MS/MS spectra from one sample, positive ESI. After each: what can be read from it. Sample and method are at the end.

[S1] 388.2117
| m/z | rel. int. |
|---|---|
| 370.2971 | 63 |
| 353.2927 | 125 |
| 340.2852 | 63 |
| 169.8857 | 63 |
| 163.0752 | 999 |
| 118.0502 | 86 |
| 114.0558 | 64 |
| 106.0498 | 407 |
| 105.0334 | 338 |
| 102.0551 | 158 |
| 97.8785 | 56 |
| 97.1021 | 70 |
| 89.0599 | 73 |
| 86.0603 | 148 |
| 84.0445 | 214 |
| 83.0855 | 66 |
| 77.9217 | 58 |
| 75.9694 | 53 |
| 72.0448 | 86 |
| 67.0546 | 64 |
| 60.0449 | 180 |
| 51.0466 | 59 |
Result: Ion formula probably C22H30NO5+. tR 5.4 min.
Assigned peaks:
- 163.0752: C10H11O2+
- 118.0502: C4H8NO3+
- 114.0558: C5H8NO2+
- 106.0498: C3H8NO3+
- 105.0334: C7H5O+
- 102.0551: C4H8NO2+
- 97.1021: C7H13+
- 86.0603: C4H8NO+
- 84.0445: C4H6NO+
- 83.0855: C6H11+
- 72.0448: C3H6NO+
- 67.0546: C5H7+
- 60.0449: C2H6NO+

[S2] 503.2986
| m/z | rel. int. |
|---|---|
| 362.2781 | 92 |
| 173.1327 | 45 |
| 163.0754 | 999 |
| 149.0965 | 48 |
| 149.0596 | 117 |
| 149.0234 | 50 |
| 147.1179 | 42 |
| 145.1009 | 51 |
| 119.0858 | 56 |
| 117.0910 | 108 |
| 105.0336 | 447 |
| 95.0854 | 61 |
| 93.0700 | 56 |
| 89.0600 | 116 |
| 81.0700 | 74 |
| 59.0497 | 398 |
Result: Low-mass fragments fit 145.1009 C11H13+, 119.0858 C9H11+, 117.0910 C6H13O2+, 95.0854 C7H11+, 93.0700 C7H9+, 89.0600 C4H9O2+, 81.0700 C6H9+, 59.0497 C3H7O+. Candidate ion formulas, none certain: C27H44NaO7+ (91% of fragment height). tR 5.0 min.

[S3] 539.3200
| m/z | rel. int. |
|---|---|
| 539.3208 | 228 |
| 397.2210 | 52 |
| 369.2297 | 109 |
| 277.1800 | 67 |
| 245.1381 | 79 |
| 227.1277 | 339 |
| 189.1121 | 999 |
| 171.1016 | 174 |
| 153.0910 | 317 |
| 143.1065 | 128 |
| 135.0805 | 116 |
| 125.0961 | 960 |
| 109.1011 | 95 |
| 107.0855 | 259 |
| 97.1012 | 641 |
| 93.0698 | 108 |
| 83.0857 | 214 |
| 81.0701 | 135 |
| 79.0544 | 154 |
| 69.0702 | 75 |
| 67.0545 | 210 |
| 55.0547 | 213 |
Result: Low-mass fragments fit 171.1016 C9H15O3+, 143.1065 C8H15O2+, 135.0805 C9H11O+, 125.0961 C8H13O+, 109.1011 C8H13+, 107.0855 C8H11+, 97.1012 C7H13+, 93.0698 C7H9+, 83.0857 C6H11+, 81.0701 C6H9+, 79.0544 C6H7+, 69.0702 C5H9+, 67.0545 C5H7+, 55.0547 C4H7+. Candidate ion formulas, none certain: C29H47O9+ (97% of fragment height). tR 4.6 min.

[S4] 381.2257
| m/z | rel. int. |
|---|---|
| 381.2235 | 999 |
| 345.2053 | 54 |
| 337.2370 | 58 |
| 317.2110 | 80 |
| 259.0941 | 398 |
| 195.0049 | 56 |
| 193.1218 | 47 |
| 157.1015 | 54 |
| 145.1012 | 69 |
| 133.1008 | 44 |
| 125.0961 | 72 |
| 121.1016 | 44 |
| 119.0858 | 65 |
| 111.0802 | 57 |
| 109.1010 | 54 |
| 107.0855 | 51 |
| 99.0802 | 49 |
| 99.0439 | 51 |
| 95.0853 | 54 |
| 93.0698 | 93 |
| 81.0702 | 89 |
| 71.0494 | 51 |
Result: Neutral losses: 2 H2O to 345.2053, CO2 to 337.2370, CH2O2 + H2O to 317.2110. Low-mass fragments fit 157.1015 C12H13+, 145.1012 C11H13+, 133.1008 C10H13+, 125.0961 C8H13O+, 121.1016 C9H13+, 119.0858 C9H11+, 111.0802 C7H11O+, 109.1010 C8H13+, 107.0855 C8H11+, 99.0802 C6H11O+, 99.0439 C5H7O2+, 95.0853 C7H11+, 93.0698 C7H9+, 81.0702 C6H9+, 71.0494 C4H7O+. tR 4.7 min.

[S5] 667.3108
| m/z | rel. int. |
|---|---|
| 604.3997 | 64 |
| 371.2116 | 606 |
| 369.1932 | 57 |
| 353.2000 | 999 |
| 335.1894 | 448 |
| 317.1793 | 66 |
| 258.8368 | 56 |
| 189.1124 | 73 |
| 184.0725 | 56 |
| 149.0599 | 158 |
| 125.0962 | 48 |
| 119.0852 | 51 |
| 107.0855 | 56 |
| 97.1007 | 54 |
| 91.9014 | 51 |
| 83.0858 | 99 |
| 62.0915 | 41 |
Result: Low-mass fragments fit 119.0852 C9H11+, 107.0855 C8H11+, 97.1007 C7H13+, 83.0858 C6H11+. tR 4.8 min.

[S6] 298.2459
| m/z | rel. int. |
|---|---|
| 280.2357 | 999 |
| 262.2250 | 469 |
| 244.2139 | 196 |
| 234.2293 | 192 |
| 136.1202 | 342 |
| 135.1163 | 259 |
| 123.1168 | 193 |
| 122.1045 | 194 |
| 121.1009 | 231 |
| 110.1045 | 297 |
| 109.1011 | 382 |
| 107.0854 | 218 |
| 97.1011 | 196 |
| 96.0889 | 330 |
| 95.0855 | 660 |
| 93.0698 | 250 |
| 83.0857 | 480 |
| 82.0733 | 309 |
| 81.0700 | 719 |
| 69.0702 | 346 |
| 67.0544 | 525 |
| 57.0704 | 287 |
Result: Ion formula C18H33O3+; adduct and structure open. The selected precursor is its M+1 isotope peak. tR 4.8 min.

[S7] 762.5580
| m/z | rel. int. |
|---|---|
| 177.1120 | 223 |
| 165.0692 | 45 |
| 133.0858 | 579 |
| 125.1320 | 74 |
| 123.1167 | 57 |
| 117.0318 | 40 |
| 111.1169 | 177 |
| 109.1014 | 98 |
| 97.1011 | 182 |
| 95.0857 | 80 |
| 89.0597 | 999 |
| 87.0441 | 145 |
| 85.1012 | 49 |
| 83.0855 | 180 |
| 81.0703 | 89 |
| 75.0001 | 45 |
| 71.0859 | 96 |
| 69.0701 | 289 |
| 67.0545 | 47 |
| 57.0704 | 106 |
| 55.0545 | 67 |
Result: Ion formula probably C37H80NO14+. tR 4.6 min.
Assigned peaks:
- 177.1120: C8H17O4+
- 165.0692: C13H9+
- 133.0858: C6H13O3+
- 125.1320: C9H17+
- 123.1167: C9H15+
- 111.1169: C8H15+
- 109.1014: C8H13+
- 97.1011: C7H13+
- 95.0857: C7H11+
- 89.0597: C4H9O2+
- 87.0441: C4H7O2+
- 85.1012: C6H13+
- 83.0855: C6H11+
- 81.0703: C6H9+
- 71.0859: C5H11+
- 69.0701: C5H9+
- 67.0545: C5H7+
- 57.0704: C4H9+
- 55.0545: C4H7+

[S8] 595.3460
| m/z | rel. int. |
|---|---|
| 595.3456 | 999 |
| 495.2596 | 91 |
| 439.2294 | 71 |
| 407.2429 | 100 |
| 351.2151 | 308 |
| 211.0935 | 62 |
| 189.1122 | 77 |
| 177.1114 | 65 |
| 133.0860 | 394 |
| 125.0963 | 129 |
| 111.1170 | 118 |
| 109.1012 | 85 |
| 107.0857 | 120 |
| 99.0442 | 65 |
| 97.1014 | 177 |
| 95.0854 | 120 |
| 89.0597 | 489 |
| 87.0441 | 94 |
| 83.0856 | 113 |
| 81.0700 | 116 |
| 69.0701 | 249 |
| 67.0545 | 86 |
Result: Ion formula probably C32H51O10+. This ion alone may not settle the call. tR 4.6 min.
Assigned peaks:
- 595.3456: C32H51O10+ precursor
- 495.2596: C26H39O9+
- 407.2429: C23H35O6+
- 189.1122: C9H17O4+
- 177.1114: C8H17O4+
- 133.0860: C6H13O3+
- 125.0963: C8H13O+
- 111.1170: C8H15+
- 109.1012: C8H13+
- 107.0857: C8H11+
- 99.0442: C5H7O2+
- 97.1014: C7H13+
- 95.0854: C7H11+
- 89.0597: C4H9O2+
- 87.0441: C4H7O2+
- 83.0856: C6H11+
- 81.0700: C6H9+
- 69.0701: C5H9+
- 67.0545: C5H7+

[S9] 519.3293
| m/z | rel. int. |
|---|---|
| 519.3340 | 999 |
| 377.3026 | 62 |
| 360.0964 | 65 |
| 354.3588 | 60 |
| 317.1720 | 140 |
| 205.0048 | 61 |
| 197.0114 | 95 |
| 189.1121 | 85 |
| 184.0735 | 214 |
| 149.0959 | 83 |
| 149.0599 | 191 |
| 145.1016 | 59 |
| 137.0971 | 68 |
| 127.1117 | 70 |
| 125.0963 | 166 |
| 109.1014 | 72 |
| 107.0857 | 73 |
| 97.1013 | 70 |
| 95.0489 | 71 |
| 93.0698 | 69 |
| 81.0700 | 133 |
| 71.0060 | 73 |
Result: Low-mass fragments fit 149.0959 C10H13O+, 145.1016 C11H13+, 127.1117 C8H15O+, 125.0963 C8H13O+, 109.1014 C8H13+, 107.0857 C8H11+, 97.1013 C7H13+, 95.0489 C6H7O+, 93.0698 C7H9+, 81.0700 C6H9+. tR 4.8 min.

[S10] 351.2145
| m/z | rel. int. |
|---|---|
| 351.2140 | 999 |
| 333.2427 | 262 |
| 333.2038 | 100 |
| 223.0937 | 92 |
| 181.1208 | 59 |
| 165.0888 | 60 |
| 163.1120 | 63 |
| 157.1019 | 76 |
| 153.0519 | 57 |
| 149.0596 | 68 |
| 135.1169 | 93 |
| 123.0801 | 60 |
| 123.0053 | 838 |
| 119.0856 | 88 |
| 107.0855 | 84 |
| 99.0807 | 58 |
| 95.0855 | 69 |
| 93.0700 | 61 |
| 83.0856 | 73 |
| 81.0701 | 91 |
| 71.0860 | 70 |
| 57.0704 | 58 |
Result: Neutral losses: H2O to 333.2038. Low-mass fragments fit 135.1169 C10H15+, 123.0801 C8H11O+, 119.0856 C9H11+, 107.0855 C8H11+, 99.0807 C6H11O+, 95.0855 C7H11+, 93.0700 C7H9+, 83.0856 C6H11+, 81.0701 C6H9+, 71.0860 C5H11+, 57.0704 C4H9+. tR 5.1 min.

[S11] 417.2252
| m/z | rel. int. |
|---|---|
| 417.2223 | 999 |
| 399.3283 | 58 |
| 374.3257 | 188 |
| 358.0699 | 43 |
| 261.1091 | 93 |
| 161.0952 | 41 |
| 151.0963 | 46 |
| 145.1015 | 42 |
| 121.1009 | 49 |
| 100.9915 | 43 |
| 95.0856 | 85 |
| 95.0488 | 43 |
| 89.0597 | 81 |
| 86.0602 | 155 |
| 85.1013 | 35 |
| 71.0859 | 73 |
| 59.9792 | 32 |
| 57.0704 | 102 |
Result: Low-mass fragments fit 145.1015 C11H13+, 121.1009 C9H13+, 95.0856 C7H11+, 95.0488 C6H7O+, 89.0597 C4H9O2+, 86.0602 C4H8NO+, 85.1013 C6H13+, 71.0859 C5H11+, 57.0704 C4H9+. tR 5.3 min.

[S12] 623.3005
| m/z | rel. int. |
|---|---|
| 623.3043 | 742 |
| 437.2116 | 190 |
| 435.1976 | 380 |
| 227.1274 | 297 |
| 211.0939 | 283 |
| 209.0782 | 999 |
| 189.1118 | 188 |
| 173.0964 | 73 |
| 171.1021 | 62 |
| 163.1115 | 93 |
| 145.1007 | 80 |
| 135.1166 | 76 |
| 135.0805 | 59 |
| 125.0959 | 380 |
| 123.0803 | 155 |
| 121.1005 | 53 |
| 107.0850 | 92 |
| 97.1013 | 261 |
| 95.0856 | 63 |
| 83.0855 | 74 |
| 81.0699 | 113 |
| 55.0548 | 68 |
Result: Ion formula probably C30H48NaO12+. tR 4.6 min.
Assigned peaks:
- 623.3043: C30H48NaO12+ precursor
- 435.1976: C21H32NaO8+
- 227.1274: C12H19O4+
- 211.0939: C9H16NaO4+
- 209.0782: C9H14NaO4+
- 189.1118: C9H17O4+
- 173.0964: C12H13O+
- 171.1021: C9H15O3+
- 163.1115: C11H15O+
- 145.1007: C11H13+
- 135.1166: C10H15+
- 135.0805: C9H11O+
- 125.0959: C8H13O+
- 123.0803: C8H11O+
- 121.1005: C9H13+
- 107.0850: C8H11+
- 97.1013: C7H13+
- 95.0856: C7H11+
- 83.0855: C6H11+
- 81.0699: C6H9+
- 55.0548: C4H7+

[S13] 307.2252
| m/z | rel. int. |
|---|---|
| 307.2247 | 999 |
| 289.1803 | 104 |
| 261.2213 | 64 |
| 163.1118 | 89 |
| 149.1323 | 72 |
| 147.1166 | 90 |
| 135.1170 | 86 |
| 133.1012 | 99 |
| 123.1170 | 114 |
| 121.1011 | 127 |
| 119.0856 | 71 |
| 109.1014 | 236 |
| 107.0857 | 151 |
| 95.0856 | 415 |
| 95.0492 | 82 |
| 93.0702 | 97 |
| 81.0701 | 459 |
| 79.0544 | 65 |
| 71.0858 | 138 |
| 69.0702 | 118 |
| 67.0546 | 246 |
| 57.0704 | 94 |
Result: Low-mass fragments fit 163.1118 C11H15O+, 149.1323 C11H17+, 147.1166 C11H15+, 135.1170 C10H15+, 133.1012 C10H13+, 123.1170 C9H15+, 121.1011 C9H13+, 119.0856 C9H11+, 109.1014 C8H13+, 107.0857 C8H11+, 95.0856 C7H11+, 95.0492 C6H7O+, 93.0702 C7H9+, 81.0701 C6H9+, 79.0544 C6H7+, 71.0858 C5H11+, 69.0702 C5H9+, 67.0546 C5H7+, 57.0704 C4H9+. tR 5.3 min.

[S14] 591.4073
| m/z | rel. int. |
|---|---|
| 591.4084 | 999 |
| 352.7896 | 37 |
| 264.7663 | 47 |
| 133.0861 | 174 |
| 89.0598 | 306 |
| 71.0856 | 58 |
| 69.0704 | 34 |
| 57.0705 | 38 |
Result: Tentatively CCCCCCCCCCCOCCOCCOCCOCCOCCOCCOCCOCCOCCO or a related isomer (C29H60O10, [M+Na]+). This ion alone may not settle the call. tR 5.4 min.
Assigned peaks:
- 591.4084: C29H60NaO10+ precursor
- 133.0861: C6H13O3+
- 89.0598: C4H9O2+
- 71.0856: C5H11+
- 69.0704: C5H9+
- 57.0705: C4H9+

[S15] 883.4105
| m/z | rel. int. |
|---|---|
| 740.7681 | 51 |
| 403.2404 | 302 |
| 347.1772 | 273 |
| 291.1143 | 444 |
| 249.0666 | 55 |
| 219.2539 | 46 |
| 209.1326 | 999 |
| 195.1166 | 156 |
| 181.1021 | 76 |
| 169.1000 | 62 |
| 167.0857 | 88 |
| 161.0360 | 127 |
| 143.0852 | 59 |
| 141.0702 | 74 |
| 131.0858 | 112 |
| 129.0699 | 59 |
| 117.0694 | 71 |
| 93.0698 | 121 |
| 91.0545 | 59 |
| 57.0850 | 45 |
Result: Low-mass fragments fit 143.0852 C11H11+, 141.0702 C11H9+, 131.0858 C10H11+, 129.0699 C10H9+, 117.0694 C9H9+, 93.0698 C7H9+, 91.0545 C7H7+. tR 5.2 min.

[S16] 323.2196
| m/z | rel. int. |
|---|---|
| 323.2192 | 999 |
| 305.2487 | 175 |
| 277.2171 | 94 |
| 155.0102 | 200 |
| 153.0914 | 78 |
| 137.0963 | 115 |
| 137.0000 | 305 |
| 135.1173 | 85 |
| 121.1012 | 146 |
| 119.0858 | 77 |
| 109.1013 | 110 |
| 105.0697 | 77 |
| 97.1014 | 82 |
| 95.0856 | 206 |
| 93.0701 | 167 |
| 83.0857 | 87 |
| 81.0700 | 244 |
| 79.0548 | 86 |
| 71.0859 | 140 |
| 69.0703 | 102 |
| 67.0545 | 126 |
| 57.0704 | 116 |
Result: Ion formula probably C17H32NaO4+. This ion alone may not settle the call. tR 5.3 min.
Assigned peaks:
- 323.2192: C17H32NaO4+ precursor
- 153.0914: C9H13O2+
- 137.0963: C9H13O+
- 135.1173: C10H15+
- 121.1012: C9H13+
- 119.0858: C9H11+
- 109.1013: C8H13+
- 105.0697: C8H9+
- 97.1014: C7H13+
- 95.0856: C7H11+
- 93.0701: C7H9+
- 83.0857: C6H11+
- 81.0700: C6H9+
- 79.0548: C6H7+
- 71.0859: C5H11+
- 69.0703: C5H9+
- 67.0545: C5H7+
- 57.0704: C4H9+

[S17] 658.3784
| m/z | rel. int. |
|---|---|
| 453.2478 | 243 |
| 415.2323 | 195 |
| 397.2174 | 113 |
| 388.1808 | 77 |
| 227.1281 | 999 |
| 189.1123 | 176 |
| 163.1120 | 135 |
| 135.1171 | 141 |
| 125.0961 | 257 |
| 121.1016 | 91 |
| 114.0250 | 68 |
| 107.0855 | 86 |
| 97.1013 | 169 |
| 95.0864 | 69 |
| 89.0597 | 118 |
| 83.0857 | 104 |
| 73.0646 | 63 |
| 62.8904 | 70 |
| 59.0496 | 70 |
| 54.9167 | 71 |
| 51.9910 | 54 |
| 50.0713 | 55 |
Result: Ion C33H56NO12+, likely [M+NH4]+ of C33H52O12; structure open. tR 5.0 min.
Assigned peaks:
- 453.2478: C24H37O8+
- 415.2323: C21H35O8+
- 388.1808: C14H30NO11+
- 227.1281: C12H19O4+
- 189.1123: C9H17O4+
- 163.1120: C11H15O+
- 135.1171: C10H15+
- 125.0961: C8H13O+
- 121.1016: C9H13+
- 107.0855: C8H11+
- 97.1013: C7H13+
- 95.0864: C7H11+
- 89.0597: C4H9O2+
- 83.0857: C6H11+
- 73.0646: C4H9O+
- 59.0496: C3H7O+

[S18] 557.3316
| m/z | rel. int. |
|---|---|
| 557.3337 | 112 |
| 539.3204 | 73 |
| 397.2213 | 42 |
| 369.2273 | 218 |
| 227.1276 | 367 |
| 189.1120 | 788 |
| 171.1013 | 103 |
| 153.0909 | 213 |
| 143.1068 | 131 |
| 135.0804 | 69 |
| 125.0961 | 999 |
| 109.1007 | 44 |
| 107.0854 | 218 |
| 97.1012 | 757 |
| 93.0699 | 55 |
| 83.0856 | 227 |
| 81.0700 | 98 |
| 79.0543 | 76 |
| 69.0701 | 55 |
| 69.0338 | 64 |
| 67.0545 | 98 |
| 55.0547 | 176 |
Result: Ion formula probably C29H49O10+. This scan alone may not settle the call. tR 4.7 min.
Assigned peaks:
- 557.3337: C29H49O10+ precursor
- 539.3204: C29H47O9+ loss of H2O
- 397.2213: C21H33O7+
- 369.2273: C20H33O6+
- 227.1276: C12H19O4+
- 189.1120: C9H17O4+
- 171.1013: C9H15O3+
- 153.0909: C9H13O2+
- 143.1068: C8H15O2+
- 135.0804: C9H11O+
- 125.0961: C8H13O+
- 109.1007: C8H13+
- 107.0854: C8H11+
- 97.1012: C7H13+
- 93.0699: C7H9+
- 83.0856: C6H11+
- 81.0700: C6H9+
- 79.0543: C6H7+
- 69.0701: C5H9+
- 69.0338: C4H5O+
- 67.0545: C5H7+
- 55.0547: C4H7+

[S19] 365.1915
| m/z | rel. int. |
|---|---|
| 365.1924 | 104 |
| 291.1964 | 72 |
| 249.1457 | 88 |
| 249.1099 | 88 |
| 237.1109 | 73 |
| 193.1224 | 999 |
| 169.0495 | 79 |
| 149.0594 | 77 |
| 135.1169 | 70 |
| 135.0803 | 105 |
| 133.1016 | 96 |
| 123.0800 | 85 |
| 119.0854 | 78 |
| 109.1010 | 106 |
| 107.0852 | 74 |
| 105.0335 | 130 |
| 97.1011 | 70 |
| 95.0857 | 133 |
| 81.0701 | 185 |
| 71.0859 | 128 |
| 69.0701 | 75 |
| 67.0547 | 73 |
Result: Candidate ion formulas, none certain: C15H29N2O8+ (83% of fragment height). Assuming C15H29N2O8+: fragment formulas: 193.1224 C12H17O2+, 169.0495 C8H9O4+, 149.0594 C9H9O2+, 135.1169 C10H15+, 135.0803 C9H11O+, 133.1016 C10H13+, 123.0800 C8H11O+, 119.0854 C9H11+, 109.1010 C8H13+, 107.0852 C8H11+, 105.0335 C7H5O+, 97.1011 C7H13+, 95.0857 C7H11+, 81.0701 C6H9+, 71.0859 C5H11+, 69.0701 C5H9+, 67.0547 C5H7+. tR 4.9 min.

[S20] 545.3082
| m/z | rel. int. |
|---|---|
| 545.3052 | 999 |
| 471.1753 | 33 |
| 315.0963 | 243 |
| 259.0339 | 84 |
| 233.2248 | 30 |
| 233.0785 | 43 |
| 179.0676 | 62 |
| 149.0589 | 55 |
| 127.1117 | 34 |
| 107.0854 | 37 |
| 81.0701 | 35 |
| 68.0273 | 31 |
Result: Low-mass fragments fit 127.1117 C8H15O+, 107.0854 C8H11+, 81.0701 C6H9+. tR 5.0 min.

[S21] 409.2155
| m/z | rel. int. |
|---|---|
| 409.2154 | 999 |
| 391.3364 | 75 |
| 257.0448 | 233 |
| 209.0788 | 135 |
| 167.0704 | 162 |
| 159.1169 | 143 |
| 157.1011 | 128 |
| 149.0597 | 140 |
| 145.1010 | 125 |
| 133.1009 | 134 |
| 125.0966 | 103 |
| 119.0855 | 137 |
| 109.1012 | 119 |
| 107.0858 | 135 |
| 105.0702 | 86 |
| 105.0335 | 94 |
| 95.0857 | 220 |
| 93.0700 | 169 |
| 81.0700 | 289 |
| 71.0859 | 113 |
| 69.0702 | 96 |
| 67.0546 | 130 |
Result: Low-mass fragments fit 167.0704 C9H11O3+, 159.1169 C12H15+, 157.1011 C12H13+, 145.1010 C11H13+, 133.1009 C10H13+, 125.0966 C8H13O+, 119.0855 C9H11+, 109.1012 C8H13+, 107.0858 C8H11+, 105.0702 C8H9+, 95.0857 C7H11+, 93.0700 C7H9+, 81.0700 C6H9+, 71.0859 C5H11+, 69.0702 C5H9+, 67.0546 C5H7+. tR 4.9 min.

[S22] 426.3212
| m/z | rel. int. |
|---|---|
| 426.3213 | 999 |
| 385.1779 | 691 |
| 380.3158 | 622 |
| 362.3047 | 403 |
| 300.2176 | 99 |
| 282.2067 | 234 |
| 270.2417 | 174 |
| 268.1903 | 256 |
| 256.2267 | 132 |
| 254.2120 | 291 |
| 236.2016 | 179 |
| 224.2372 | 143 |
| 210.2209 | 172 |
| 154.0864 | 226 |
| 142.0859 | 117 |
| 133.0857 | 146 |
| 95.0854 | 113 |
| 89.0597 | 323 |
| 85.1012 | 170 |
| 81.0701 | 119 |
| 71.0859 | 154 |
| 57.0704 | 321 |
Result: Ion formula C24H44NO5+; adduct and structure open. tR 5.3 min.
Assigned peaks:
- 426.3213: C24H44NO5+ precursor
- 380.3158: C23H42NO3+ loss of CH2O2
- 362.3047: C23H40NO2+ loss of CH2O2 + H2O
- 300.2176: C16H30NO4+
- 282.2067: C16H28NO3+
- 268.1903: C15H26NO3+
- 256.2267: C15H30NO2+
- 254.2120: C15H28NO2+
- 236.2016: C15H26NO+
- 224.2372: C15H30N+
- 210.2209: C14H28N+
- 154.0864: C8H12NO2+
- 142.0859: C7H12NO2+
- 95.0854: C7H11+
- 85.1012: C6H13+
- 81.0701: C6H9+
- 71.0859: C5H11+
- 57.0704: C4H9+

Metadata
Organism: Homo sapiens
Acquired on: Q Exactive
Study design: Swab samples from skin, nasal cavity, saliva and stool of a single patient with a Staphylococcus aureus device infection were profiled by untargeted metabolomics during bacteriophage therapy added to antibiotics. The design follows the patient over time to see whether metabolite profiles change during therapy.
Sample: material: skin swab; clinical group: Staphylococcus aureus device infection; time: day 1; treatment: bacteriophage therapy with antibiotics; method: C18 reverse phase, positive ESI, Q Exactive; extract: ethanol-water (1:1)
Study: Bacteriophage
Keywords: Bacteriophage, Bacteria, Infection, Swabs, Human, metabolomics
